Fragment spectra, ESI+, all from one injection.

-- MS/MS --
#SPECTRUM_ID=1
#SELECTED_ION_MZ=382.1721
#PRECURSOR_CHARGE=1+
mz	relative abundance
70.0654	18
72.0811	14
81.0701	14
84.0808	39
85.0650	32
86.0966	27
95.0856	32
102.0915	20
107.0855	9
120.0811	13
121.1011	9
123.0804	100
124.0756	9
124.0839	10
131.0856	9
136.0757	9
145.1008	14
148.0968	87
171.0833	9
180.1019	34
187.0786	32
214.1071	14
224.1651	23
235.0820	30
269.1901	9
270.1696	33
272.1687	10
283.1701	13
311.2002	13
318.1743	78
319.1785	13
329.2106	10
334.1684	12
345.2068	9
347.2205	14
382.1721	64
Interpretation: Precursor loses CH4S to 334.1684. Small ions: 148.0968 C6H14NO3+, 145.1008 C11H13+, 131.0856 C10H11+, 120.0811 C8H10N+, 107.0855 C8H11+, 95.0856 C7H11+, 86.0966 C5H12N+, 84.0808 C5H10N+, 81.0701 C6H9+, 72.0811 C4H10N+, 70.0654 C4H8N+. Eluted at 2.3 min.

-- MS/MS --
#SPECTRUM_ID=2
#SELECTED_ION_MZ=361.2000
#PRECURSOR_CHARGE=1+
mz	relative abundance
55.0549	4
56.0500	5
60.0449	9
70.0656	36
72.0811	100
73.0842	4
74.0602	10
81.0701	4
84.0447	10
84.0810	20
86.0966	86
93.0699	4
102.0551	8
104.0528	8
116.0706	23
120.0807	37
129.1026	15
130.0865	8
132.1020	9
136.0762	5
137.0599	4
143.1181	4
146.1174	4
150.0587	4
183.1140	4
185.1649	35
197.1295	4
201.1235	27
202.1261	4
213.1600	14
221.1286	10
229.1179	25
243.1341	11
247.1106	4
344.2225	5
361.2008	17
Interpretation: Small ions: 136.0762 C8H10NO+, 120.0807 C8H10N+, 116.0706 C5H10NO2+, 102.0551 C4H8NO2+, 86.0966 C5H12N+, 84.0810 C5H10N+, 84.0447 C4H6NO+, 74.0602 C3H8NO+, 72.0811 C4H10N+, 70.0656 C4H8N+, 60.0449 C2H6NO+, 56.0500 C3H6N+. Eluted at 2.0 min.

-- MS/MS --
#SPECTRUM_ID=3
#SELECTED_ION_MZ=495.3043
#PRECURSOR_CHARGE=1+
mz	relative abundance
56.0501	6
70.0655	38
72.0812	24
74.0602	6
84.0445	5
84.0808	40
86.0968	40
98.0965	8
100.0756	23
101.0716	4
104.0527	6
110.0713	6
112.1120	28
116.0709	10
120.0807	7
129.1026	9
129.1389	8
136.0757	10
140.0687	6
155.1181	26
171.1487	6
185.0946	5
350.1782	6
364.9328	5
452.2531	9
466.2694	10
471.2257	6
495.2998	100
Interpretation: Small ions: 129.1389 C7H17N2+, 120.0807 C8H10N+, 116.0709 C5H10NO2+, 112.1120 C7H14N+, 101.0716 C4H9N2O+, 98.0965 C6H12N+, 86.0968 C5H12N+, 84.0808 C5H10N+, 84.0445 C4H6NO+, 74.0602 C3H8NO+, 72.0812 C4H10N+, 70.0655 C4H8N+, 56.0501 C3H6N+. Eluted at 2.0 min.

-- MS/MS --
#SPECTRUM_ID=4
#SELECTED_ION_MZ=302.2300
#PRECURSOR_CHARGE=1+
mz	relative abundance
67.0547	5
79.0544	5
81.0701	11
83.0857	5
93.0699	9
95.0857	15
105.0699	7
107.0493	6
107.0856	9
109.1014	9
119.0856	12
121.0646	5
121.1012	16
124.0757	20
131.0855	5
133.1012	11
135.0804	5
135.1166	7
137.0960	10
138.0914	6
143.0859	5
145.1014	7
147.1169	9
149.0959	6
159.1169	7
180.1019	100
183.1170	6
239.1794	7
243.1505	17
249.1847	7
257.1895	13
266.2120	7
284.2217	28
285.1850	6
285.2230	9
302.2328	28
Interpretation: Tentative composition C16H32NO4+. Eluted at 2.6 min.

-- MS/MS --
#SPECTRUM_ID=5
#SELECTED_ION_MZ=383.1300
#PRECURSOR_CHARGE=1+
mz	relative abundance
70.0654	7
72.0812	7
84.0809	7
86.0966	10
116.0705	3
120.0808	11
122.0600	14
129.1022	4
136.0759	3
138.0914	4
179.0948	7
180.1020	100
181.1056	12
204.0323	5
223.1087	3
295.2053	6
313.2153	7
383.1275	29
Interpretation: Small ions: 120.0808 C8H10N+, 86.0966 C5H12N+, 84.0809 C5H10N+, 72.0812 C4H10N+, 70.0654 C4H8N+. Formula candidates: C13H23N2O11+ (score 0.25, explains 85%). Eluted at 1.9 min.

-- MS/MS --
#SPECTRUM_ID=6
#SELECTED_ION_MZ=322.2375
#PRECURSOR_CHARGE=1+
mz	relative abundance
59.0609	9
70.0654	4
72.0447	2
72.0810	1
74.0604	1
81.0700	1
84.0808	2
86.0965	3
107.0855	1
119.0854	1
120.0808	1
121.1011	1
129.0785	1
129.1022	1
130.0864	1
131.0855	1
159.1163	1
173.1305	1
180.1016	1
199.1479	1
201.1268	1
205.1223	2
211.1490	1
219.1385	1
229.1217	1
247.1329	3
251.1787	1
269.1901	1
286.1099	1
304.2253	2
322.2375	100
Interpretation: Tentative composition C19H32NO3+. Eluted at 1.7 min.
Fragment ions: m/z 70.0654 C4H8N+ | m/z 72.0447 C3H6NO+ | m/z 72.0810 C4H10N+ | m/z 74.0604 C3H8NO+ | m/z 81.0700 C6H9+ | m/z 84.0808 C5H10N+ | m/z 86.0965 C5H12N+ | m/z 107.0855 C8H11+ | m/z 119.0854 C9H11+ | m/z 120.0808 C8H10N+ | m/z 130.0864 C6H12NO2+ (C13H20O lost) | m/z 131.0855 C10H11+ (C9H21NO3 lost) | m/z 159.1163 C12H15+ (C7H17NO3 lost) | m/z 180.1016 C10H14NO2+ (C9H18O lost) | m/z 205.1223 C13H17O2+ (C6H15NO lost) | m/z 211.1490 C16H19+ (C3H13NO3 lost) | m/z 219.1385 C14H19O2+ (C5H13NO lost) | m/z 251.1787 C19H23+ (H9NO3 lost) | m/z 269.1901 C19H25O+ (2 H2O + NH3 lost) | m/z 304.2253 C19H30NO2+ (H2O lost) | m/z 322.2375 C19H32NO3+ precursor
Chance of each structure for C19H31NO3 [M+H]+: 8% CCN(CC)CC1C(=O)OC2C1CCC(C)=CCCC1(C)OC21 | 3% CC1=CCCC2(C)OC2C2OC(=O)C(CN(C)C(C)C)C2CC1 | 89% not listed

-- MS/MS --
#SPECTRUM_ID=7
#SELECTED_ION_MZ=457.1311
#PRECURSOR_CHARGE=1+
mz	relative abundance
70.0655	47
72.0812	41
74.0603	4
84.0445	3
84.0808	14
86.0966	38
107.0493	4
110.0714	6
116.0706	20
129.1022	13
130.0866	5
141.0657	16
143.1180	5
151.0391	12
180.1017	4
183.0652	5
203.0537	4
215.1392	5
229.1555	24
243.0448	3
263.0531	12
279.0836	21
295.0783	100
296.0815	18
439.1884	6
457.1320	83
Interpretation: Precursor loses C6H10O5 to 295.0783. Small ions: 141.0657 C6H9N2O2+, 116.0706 C5H10NO2+, 86.0966 C5H12N+, 84.0808 C5H10N+, 72.0812 C4H10N+, 70.0655 C4H8N+. Formula candidates: C16H21N6O10+ (score 0.12, explains 92%). Eluted at 1.9 min.

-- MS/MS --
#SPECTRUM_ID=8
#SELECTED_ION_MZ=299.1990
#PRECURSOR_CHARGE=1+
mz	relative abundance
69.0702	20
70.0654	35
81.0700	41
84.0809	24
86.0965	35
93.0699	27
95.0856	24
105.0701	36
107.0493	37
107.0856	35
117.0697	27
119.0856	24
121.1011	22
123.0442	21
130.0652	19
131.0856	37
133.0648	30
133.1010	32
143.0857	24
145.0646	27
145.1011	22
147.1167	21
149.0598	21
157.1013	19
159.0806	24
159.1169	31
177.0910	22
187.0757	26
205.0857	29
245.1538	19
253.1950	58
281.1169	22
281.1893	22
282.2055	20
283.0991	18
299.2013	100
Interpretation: Precursor loses H2O to 281.1893, CH2O2 to 253.1950. Small ions: 159.1169 C12H15+, 157.1013 C12H13+, 147.1167 C11H15+, 145.1011 C11H13+, 143.0857 C11H11+, 133.1010 C10H13+, 131.0856 C10H11+, 119.0856 C9H11+, 117.0697 C9H9+, 107.0856 C8H11+, 105.0701 C8H9+, 95.0856 C7H11+, 93.0699 C7H9+, 86.0965 C5H12N+, 84.0809 C5H10N+, 81.0700 C6H9+, 70.0654 C4H8N+, 69.0702 C5H9+. Eluted at 2.5 min.

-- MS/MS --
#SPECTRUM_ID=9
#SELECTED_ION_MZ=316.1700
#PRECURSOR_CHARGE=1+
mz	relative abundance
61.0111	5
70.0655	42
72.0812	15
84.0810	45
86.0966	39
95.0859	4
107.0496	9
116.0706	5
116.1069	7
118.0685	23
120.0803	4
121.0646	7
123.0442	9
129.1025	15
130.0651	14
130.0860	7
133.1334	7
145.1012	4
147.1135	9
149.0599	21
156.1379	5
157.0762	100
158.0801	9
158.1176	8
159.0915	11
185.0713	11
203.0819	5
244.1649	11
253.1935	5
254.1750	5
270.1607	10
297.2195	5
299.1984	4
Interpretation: Small ions: 133.1334 C6H17N2O+, 130.0651 C9H8N+, 116.0706 C5H10NO2+, 86.0966 C5H12N+, 84.0810 C5H10N+, 72.0812 C4H10N+, 70.0655 C4H8N+. Formula candidates: C14H26N3O3S+ (score 0.45, explains 92%). Eluted at 1.9 min.

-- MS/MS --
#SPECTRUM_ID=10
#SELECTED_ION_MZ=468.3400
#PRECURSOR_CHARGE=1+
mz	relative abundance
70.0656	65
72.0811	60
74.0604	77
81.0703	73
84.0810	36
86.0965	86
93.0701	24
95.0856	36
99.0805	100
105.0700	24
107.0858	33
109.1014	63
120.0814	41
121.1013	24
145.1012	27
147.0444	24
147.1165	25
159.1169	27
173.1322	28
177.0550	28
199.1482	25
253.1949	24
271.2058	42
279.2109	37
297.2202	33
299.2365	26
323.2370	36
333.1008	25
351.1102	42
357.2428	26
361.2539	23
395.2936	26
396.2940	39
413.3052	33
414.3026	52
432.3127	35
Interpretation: Small ions: 173.1322 C13H17+, 159.1169 C12H15+, 147.1165 C11H15+, 145.1012 C11H13+, 120.0814 C8H10N+, 109.1014 C8H13+, 107.0858 C8H11+, 105.0700 C8H9+, 95.0856 C7H11+, 93.0701 C7H9+, 86.0965 C5H12N+, 84.0810 C5H10N+, 81.0703 C6H9+, 74.0604 C3H8NO+, 72.0811 C4H10N+, 70.0656 C4H8N+. Eluted at 2.6 min.

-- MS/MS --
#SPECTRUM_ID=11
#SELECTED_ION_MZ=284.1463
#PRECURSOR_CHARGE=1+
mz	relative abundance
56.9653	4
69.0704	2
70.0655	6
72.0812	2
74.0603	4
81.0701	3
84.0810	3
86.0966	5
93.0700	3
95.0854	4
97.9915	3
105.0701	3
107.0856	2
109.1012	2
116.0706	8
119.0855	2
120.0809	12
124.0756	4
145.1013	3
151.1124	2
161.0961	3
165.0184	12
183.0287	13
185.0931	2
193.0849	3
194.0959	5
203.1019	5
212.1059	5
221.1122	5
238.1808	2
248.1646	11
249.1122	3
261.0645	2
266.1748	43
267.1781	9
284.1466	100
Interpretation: Tentative composition C12H23NNaO5+. This ion alone may not settle the call. Eluted at 2.2 min.

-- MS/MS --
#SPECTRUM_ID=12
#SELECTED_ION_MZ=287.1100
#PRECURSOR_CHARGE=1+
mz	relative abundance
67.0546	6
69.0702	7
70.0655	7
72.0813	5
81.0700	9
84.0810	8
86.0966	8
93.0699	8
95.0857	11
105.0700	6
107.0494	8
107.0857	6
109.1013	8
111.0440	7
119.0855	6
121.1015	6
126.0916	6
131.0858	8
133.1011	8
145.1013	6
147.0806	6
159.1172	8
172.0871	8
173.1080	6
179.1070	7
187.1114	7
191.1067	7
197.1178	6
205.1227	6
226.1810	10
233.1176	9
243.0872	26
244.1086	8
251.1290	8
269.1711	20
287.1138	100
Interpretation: Small ions: 159.1172 C12H15+, 145.1013 C11H13+, 133.1011 C10H13+, 131.0858 C10H11+, 119.0855 C9H11+, 109.1013 C8H13+, 107.0857 C8H11+, 105.0700 C8H9+, 95.0857 C7H11+, 93.0699 C7H9+, 86.0966 C5H12N+, 84.0810 C5H10N+, 81.0700 C6H9+, 72.0813 C4H10N+, 70.0655 C4H8N+, 69.0702 C5H9+, 67.0546 C5H7+. Eluted at 2.2 min.

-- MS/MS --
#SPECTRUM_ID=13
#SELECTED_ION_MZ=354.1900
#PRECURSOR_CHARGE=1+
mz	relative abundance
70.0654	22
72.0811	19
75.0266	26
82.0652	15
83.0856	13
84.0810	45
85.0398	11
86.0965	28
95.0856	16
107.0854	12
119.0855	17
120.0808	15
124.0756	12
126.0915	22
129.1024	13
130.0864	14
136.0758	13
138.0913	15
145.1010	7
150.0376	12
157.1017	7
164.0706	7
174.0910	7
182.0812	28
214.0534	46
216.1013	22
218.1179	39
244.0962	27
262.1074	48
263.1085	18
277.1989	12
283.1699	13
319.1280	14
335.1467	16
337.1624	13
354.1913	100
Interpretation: Tentative composition C16H29NNaO6+. This spectrum alone may not be enough to confirm it. Eluted at 2.4 min.
Fragment ions: m/z 70.0654 C4H8N+ | m/z 72.0811 C4H10N+ | m/z 82.0652 C5H8N+ | m/z 83.0856 C6H11+ | m/z 84.0810 C5H10N+ | m/z 86.0965 C5H12N+ | m/z 95.0856 C7H11+ | m/z 107.0854 C8H11+ | m/z 119.0855 C9H11+ | m/z 120.0808 C8H10N+ | m/z 124.0756 C7H10NO+ | m/z 126.0915 C7H12NO+ | m/z 130.0864 C6H12NO2+ | m/z 136.0758 C8H10NO+ | m/z 138.0913 C8H12NO+ | m/z 145.1010 C11H13+ | m/z 157.1017 C12H13+ (C4H16NNaO6 lost) | m/z 164.0706 C9H10NO2+ (C7H19NaO4 lost) | m/z 174.0910 C11H12NO+ (C5H17NaO5 lost) | m/z 182.0812 C9H12NO3+ (C7H17NaO3 lost) | m/z 216.1013 C13H14NO2+ (C3H15NaO4 lost) | m/z 218.1179 C13H16NO2+ (C3H13NaO4 lost) | m/z 337.1624 C16H26NaO6+ (NH3 lost) | m/z 354.1913 C16H29NNaO6+ precursor

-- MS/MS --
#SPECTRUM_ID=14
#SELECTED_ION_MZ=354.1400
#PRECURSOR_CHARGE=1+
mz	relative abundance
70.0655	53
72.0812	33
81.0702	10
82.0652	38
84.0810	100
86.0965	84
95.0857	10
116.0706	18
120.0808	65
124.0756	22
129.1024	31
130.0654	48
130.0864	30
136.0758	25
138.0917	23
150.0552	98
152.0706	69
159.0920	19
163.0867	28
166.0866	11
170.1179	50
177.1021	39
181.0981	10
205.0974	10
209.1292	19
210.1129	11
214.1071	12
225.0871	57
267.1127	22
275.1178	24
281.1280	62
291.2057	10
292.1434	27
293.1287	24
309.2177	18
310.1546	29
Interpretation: Small ions: 130.0654 C9H8N+, 120.0808 C8H10N+, 116.0706 C5H10NO2+, 95.0857 C7H11+, 86.0965 C5H12N+, 84.0810 C5H10N+, 82.0652 C5H8N+, 81.0702 C6H9+, 72.0812 C4H10N+, 70.0655 C4H8N+. Eluted at 2.1 min.

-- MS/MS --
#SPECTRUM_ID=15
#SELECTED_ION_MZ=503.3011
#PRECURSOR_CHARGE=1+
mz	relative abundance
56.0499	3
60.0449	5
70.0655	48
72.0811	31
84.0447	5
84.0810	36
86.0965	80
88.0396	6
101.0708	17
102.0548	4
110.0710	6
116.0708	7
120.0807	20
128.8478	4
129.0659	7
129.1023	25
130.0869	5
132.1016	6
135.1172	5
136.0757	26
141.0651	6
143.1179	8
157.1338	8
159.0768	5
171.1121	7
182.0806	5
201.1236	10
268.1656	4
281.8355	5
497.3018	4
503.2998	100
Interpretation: Small ions: 135.1172 C10H15+, 130.0869 C6H12NO2+, 120.0807 C8H10N+, 116.0708 C5H10NO2+, 101.0708 C4H9N2O+, 88.0396 C3H6NO2+, 86.0965 C5H12N+, 84.0810 C5H10N+, 84.0447 C4H6NO+, 72.0811 C4H10N+, 70.0655 C4H8N+, 60.0449 C2H6NO+. Eluted at 2.2 min.

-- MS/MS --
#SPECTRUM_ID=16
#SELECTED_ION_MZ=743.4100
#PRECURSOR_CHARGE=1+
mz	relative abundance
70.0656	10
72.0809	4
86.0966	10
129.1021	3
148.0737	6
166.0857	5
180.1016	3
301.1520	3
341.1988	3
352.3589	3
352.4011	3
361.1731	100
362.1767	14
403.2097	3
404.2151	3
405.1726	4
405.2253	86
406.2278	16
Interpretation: Small ions: 86.0966 C5H12N+, 70.0656 C4H8N+. Eluted at 2.5 min.

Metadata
Sample origin: Rattus norvegicus
MS platform: Q Exactive
Study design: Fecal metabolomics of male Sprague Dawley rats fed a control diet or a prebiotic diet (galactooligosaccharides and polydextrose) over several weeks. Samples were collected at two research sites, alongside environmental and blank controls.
Material: feces
Dataset: ONR RatStudy
Tags: Sleep Deprivation
